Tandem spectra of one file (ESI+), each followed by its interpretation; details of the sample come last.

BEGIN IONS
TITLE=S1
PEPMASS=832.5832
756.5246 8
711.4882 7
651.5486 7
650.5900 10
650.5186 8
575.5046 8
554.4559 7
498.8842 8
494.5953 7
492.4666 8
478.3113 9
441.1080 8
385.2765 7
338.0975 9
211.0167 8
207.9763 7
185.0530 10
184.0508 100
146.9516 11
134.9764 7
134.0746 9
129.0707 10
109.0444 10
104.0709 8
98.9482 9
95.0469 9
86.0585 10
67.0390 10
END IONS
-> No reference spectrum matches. No formula scored well. tR 5.9 min.

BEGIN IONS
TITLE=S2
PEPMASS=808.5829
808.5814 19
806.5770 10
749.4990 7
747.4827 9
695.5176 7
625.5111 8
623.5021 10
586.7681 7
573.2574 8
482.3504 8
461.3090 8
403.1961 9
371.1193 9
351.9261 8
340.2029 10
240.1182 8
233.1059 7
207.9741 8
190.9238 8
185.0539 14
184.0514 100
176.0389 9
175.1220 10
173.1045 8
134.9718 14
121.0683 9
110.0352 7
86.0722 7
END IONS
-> Tentatively the lipid PC O-36:3;O (C44H84NO8P, [M+Na]+). tR 5.4 min.

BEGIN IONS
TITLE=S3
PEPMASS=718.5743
641.4175 6
599.3556 7
580.9898 8
580.7790 6
491.1750 8
477.3385 7
465.2288 7
460.0506 8
395.2123 7
384.9921 9
371.1962 9 C19H32O5P+
356.9980 7
354.2126 6
346.9725 8
341.2857 6 C24H37O+
339.2760 17
332.9306 6
323.1334 8
265.2350 6
240.1153 7
229.1195 8 C8H22O5P+
185.0500 16
184.0506 100
177.1328 6
159.0457 8
116.0348 6 C4H6NO3+
93.0796 9
93.0605 8
END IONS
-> Tentatively the lipid PC O-32:1 (C40H80NO7P, [M+H]+). tR 5.4 min.

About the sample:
Acquired on: maXis
Method: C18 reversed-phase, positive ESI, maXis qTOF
Run type: blank
Title: Cross Sectional CF Sputum Samples
